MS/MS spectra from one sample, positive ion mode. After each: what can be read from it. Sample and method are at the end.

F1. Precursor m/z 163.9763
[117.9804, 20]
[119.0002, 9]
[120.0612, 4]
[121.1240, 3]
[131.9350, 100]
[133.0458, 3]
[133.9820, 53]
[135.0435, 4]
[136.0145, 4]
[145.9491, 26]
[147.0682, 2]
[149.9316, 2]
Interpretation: Likely inorganic or metal-containing ion. Estimated probability 0.65. It comes off at 404 s.

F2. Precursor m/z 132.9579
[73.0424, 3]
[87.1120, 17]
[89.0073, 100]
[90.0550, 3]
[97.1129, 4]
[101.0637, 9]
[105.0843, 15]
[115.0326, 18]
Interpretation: Likely inorganic or metal-containing ion. A better scan would help confirm this. Estimated probability 0.76. It comes off at 404 s.

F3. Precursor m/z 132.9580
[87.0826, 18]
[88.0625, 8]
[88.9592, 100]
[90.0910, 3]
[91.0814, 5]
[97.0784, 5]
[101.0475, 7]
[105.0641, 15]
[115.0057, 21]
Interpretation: Likely inorganic or metal-containing ion. A better scan would help confirm this. Estimated probability 0.68. It comes off at 405 s.

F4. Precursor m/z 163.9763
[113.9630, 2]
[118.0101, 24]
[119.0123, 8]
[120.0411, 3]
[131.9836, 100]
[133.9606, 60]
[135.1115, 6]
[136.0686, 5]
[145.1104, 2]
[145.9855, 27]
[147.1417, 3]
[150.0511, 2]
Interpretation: Likely inorganic or metal-containing ion. A better scan would help confirm this. Estimated probability 0.78. It comes off at 406 s.

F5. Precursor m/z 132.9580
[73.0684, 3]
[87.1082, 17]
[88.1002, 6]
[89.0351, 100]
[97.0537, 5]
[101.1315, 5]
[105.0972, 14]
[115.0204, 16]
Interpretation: Likely inorganic or metal-containing ion. A better scan would help confirm this. Estimated probability 0.69. It comes off at 406 s.

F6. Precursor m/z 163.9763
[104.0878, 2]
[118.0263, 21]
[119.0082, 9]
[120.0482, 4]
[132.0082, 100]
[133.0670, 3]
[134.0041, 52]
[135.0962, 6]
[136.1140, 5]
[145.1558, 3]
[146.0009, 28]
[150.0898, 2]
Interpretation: Likely inorganic or metal-containing ion. A better scan would help confirm this. Estimated probability 0.77. It comes off at 407 s.

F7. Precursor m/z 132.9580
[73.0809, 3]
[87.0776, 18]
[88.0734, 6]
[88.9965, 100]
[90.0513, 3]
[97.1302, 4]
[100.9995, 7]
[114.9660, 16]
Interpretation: Likely inorganic or metal-containing ion. A better scan would help confirm this. Estimated probability 0.70. It comes off at 407 s.

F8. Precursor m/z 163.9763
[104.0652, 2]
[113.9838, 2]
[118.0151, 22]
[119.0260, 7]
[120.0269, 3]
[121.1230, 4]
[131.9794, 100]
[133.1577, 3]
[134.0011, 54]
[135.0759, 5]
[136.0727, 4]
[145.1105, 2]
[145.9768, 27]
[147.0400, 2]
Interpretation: Likely inorganic or metal-containing ion. A better scan would help confirm this. Estimated probability 0.76. It comes off at 408 s.

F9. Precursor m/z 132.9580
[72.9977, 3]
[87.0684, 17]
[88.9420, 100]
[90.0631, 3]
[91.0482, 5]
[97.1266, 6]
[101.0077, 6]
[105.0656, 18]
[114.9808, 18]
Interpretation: Likely inorganic or metal-containing ion. A better scan would help confirm this. Estimated probability 0.75. It comes off at 408 s.

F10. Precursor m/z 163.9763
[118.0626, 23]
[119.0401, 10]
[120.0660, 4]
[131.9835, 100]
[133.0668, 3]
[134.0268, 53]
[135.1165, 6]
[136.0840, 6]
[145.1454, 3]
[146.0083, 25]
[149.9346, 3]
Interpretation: Likely inorganic or metal-containing ion. A better scan would help confirm this. Estimated probability 0.78. It comes off at 409 s.

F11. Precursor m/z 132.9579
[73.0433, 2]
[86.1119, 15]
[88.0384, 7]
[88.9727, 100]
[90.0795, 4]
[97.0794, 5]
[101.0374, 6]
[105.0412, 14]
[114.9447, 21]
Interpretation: Likely inorganic or metal-containing ion. A better scan would help confirm this. Estimated probability 0.75. It comes off at 410 s.

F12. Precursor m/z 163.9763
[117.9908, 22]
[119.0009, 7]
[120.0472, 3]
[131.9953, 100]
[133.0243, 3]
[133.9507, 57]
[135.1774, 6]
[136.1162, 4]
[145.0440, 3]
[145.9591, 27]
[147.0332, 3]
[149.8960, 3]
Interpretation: Likely inorganic or metal-containing ion. A better scan would help confirm this. Estimated probability 0.78. It comes off at 410 s.

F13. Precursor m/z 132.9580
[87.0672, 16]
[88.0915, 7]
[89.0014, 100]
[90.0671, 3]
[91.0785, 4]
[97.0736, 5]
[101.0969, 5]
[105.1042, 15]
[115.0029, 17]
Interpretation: Likely inorganic or metal-containing ion. A better scan would help confirm this. Estimated probability 0.78. It comes off at 411 s.

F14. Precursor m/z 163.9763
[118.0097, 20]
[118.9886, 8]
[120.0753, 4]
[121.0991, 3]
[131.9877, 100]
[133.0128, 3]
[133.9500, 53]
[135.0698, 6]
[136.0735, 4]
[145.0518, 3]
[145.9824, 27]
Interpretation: Likely inorganic or metal-containing ion. Estimated probability 0.80. It comes off at 411 s.

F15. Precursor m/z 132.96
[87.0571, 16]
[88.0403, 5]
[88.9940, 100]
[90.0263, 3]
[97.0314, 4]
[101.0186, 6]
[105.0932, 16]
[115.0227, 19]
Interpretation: Likely inorganic or metal-containing ion. A better scan would help confirm this. Estimated probability 0.78. It comes off at 412 s.

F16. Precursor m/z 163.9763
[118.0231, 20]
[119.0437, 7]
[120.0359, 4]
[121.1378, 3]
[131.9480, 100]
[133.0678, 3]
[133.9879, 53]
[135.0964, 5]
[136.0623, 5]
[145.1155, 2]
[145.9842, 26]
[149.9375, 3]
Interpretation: Likely inorganic or metal-containing ion. A better scan would help confirm this. Estimated probability 0.78. It comes off at 412 s.

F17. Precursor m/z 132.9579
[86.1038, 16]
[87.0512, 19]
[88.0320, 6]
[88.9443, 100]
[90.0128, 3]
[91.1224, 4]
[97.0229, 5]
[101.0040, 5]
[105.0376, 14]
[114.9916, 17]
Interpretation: Likely inorganic or metal-containing ion. A better scan would help confirm this. Estimated probability 0.67. It comes off at 413 s.

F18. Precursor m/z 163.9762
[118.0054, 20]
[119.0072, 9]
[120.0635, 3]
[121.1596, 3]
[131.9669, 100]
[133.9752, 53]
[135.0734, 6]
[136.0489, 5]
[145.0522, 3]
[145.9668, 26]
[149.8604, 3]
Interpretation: Likely inorganic or metal-containing ion. A better scan would help confirm this. Estimated probability 0.77. It comes off at 413 s.

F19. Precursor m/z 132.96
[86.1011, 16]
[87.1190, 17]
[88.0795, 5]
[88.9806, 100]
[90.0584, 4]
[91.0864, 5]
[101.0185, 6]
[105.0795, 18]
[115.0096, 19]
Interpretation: Likely inorganic or metal-containing ion. A better scan would help confirm this. Estimated probability 0.78. It comes off at 414 s.

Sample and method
Organism: Homo sapiens
MS platform: LTQ Orbitrap Velos (Thermo Scientific)
Material: maternal plasma
Study: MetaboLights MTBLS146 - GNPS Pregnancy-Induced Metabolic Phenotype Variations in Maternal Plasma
Tags: Homo sapiens
Accession: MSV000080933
